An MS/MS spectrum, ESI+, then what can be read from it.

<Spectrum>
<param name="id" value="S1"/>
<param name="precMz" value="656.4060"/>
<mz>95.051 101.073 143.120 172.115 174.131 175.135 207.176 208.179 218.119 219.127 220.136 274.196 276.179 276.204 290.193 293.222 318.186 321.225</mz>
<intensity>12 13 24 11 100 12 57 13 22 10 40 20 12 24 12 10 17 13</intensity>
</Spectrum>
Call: No formula scored well. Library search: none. tR 313 s.

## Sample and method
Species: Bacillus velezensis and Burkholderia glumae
Instrument: Xevo G2 Q-Tof
Preparation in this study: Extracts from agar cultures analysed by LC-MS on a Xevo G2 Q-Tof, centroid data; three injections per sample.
Treatment: co-culture with B. glumae
Setting: co-culture zone, pathogen side
Project: Cocultivos B. velezensis contra patogenos B. glumae, G. graminis y R. solani
